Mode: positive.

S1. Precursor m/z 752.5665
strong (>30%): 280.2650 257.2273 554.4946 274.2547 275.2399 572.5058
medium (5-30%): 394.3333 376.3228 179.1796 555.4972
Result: Losses from the precursor: C6H12O6 to 572.5058. It comes off at 7.2 min.

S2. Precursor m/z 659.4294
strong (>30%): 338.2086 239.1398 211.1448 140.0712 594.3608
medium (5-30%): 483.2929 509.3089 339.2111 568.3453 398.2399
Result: Fragments with one fitting formula: 140.0712 C7H10NO2+. It comes off at 4.6 min.

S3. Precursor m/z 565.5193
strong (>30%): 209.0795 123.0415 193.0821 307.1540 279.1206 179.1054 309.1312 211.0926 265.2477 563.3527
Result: Ion formula C36H69O4+; adduct and structure open. A better scan would help confirm this. Some main peaks are unassigned, so the spectrum may be mixed. It comes off at 6.3 min.

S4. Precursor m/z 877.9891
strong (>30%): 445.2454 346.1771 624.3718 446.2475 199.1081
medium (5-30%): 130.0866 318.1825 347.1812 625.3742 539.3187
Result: Unassigned. It comes off at 4.7 min.

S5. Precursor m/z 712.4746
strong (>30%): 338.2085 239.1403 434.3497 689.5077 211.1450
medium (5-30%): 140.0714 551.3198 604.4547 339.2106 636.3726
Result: Fragments with one fitting formula: 140.0714 C7H10NO2+. It comes off at 4.5 min.

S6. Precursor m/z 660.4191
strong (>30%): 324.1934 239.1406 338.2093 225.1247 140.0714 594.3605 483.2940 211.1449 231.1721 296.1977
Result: Fragments with one fitting formula: 140.0714 C7H10NO2+. It comes off at 4.3 min.

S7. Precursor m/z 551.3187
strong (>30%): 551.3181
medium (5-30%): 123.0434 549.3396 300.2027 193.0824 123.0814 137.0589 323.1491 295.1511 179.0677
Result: Fragments with one fitting formula: 123.0814 C8H11O+. It comes off at 6.2 min.

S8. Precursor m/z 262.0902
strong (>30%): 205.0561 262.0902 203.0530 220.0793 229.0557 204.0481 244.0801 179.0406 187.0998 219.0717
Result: C14H16NO2S+; most likely C14H15NO2S as [M+H]+. No structure assigned. Confidence 0.80. It comes off at 4.3 min.
Assigned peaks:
262.0902 C14H16NO2S+ (precursor)
244.0801 C14H14NOS+ loss of H2O
229.0557 C13H11NOS+•
220.0793 C12H14NOS+ loss of C2H2O
219.0717 C12H13NOS+•
205.0561 C11H11NOS+•
204.0481 C11H10NOS+ loss of C3H6O
203.0530 C12H11OS+ loss of C2H5NO
187.0998 C12H13NO+•
179.0406 C9H9NOS+•

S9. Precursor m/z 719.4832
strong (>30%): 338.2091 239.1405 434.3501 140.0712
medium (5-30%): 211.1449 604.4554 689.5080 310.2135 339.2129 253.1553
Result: Fragments with one fitting formula: 140.0712 C7H10NO2+. It comes off at 4.6 min.

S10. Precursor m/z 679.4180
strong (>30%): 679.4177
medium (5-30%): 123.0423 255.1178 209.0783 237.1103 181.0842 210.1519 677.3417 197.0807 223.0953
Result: Best ion formula, uncertain: C39H60NaO8+. This ion alone may not settle the call. Confidence 0.65. It comes off at 6.1 min.
Assigned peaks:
679.4177 C39H60NaO8+ (precursor)
255.1178 C20H15+
237.1103 C11H18NaO4+
223.0953 C10H16NaO4+
181.0842 C8H14NaO3+

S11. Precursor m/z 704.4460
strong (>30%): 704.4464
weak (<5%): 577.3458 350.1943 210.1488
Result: Best ion formula, uncertain: C36H63N3NaO9+. A better scan would help confirm this. It comes off at 6.0 min.

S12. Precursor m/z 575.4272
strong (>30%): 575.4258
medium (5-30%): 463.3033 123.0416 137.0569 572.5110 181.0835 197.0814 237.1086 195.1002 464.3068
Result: Not annotated. It comes off at 8.0 min.

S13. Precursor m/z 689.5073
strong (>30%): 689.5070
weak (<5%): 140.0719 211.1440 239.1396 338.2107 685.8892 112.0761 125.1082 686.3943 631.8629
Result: Fragments with one fitting formula: 140.0719 C7H10NO2+, 125.1082 C7H13N2+, 112.0761 C6H10NO+. It comes off at 4.5 min.

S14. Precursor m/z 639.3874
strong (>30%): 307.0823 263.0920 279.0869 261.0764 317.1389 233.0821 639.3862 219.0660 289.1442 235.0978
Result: Best ion formula, uncertain: C36H56NaO8+. Confidence 0.82. It comes off at 6.8 min.
Assigned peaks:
639.3862 C36H56NaO8+ (precursor)
307.0823 C15H15O7+
289.1442 C17H21O4+
279.0869 C14H15O6+
263.0920 C14H15O5+
261.0764 C14H13O5+
235.0978 C13H15O4+
233.0821 C13H13O4+
219.0660 C12H11O4+

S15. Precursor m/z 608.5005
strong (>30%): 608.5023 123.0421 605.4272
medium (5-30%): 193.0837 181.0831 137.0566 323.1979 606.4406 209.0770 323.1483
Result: Best ion formula, uncertain: C38H67NNaO3+. This ion alone may not settle the call. It comes off at 8.3 min.

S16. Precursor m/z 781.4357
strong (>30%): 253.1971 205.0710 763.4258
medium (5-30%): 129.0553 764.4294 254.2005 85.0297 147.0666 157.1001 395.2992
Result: Losses from the precursor: H2O to 763.4258. Fragments with one fitting formula: 129.0553 C6H9O3+. It comes off at 4.2 min.

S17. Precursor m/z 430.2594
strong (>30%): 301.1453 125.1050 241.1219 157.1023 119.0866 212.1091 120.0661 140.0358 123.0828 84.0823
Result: Best ion formula, uncertain: C25H36NO5+. It comes off at 4.3 min.

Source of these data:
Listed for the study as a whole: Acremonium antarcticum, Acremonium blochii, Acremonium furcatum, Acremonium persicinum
Acquired on: impact HD
Preparation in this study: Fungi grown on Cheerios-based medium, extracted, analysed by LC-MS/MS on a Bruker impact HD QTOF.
Sample metadata: method: LC-MS/MS, Bruker impact HD; medium: Cheerios-based medium
Study: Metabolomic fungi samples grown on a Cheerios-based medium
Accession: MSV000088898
